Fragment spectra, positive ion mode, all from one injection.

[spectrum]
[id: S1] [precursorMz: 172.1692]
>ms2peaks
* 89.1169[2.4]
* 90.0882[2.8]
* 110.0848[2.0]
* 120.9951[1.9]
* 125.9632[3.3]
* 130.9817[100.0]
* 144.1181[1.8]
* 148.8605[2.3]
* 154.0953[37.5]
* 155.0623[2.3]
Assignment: Best ion formula, uncertain: C10H22NO+. This scan alone may not settle the call. Much of the strong signal is not assigned to this ion. Eluted at 6.0 min. Collision energy 35.

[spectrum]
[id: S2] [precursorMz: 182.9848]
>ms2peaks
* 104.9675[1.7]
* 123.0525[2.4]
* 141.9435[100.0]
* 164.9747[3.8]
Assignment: Likely inorganic or metal-containing ion. Estimated probability 0.80. The spectrum may be mixed. Eluted at 5.8 min. Collision energy 35.

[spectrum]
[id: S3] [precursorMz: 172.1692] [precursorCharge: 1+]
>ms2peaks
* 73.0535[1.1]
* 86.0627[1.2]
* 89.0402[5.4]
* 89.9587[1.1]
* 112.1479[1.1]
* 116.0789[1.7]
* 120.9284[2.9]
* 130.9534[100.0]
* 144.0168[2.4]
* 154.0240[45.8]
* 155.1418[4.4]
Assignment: Best ion formula, uncertain: C10H22NO+. This scan alone may not settle the call. Much of the strong signal is not assigned to this ion. Eluted at 5.5 min. Collision energy 35.

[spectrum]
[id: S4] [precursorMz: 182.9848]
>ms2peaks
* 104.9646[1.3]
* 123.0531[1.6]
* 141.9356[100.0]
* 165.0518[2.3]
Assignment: Likely inorganic or metal-containing ion. Estimated probability 0.65. Eluted at 5.3 min. Collision energy 35.

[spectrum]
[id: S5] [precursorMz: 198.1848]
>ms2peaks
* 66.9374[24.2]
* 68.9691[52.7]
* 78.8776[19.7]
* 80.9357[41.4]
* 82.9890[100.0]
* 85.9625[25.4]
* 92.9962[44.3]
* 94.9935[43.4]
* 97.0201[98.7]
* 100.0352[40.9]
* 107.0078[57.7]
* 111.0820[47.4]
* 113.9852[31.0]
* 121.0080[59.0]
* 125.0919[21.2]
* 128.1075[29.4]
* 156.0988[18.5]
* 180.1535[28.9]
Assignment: Best ion formula, uncertain: C12H24NO+. Much of the strong signal is not assigned to this ion. The spectrum may be mixed. Eluted at 5.7 min. Collision energy 35.

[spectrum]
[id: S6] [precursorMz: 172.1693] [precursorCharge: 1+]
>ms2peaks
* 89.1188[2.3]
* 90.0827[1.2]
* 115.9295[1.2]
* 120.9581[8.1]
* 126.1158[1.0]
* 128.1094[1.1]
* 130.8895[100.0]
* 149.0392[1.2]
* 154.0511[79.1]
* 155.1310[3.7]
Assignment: Best ion formula, uncertain: C10H22NO+. This scan alone may not settle the call. Much of the strong signal is not assigned to this ion. Eluted at 5.1 min. Collision energy 35.

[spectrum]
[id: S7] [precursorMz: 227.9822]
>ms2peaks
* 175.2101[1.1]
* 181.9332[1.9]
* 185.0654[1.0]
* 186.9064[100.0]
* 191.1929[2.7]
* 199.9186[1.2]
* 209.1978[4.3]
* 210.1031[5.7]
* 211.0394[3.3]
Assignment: Likely inorganic or metal-containing ion. This scan alone may not settle the call. Estimated probability 0.78. Eluted at 6.1 min. Collision energy 35.

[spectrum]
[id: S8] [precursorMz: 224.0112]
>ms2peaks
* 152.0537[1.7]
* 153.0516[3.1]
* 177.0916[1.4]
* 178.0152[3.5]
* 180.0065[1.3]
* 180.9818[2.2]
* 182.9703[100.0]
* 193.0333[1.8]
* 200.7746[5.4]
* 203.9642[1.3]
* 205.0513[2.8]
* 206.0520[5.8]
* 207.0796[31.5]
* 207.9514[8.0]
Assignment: Likely inorganic or metal-containing ion. This scan alone may not settle the call. Estimated probability 0.78. The spectrum may be mixed. Eluted at 5.4 min. Collision energy 35.

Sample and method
Listed for the study as a whole: Petroselinum crispum, blank sample
Instrument: LTQ-FT (Thermo Fisher Scientific)
Sample metadata: organism: Petroselinum crispum; cultivar: Paramount; tissue: shoot; treatment: greenhouse grown, 34S labeled
Dataset: LC-MS analysis of parsley
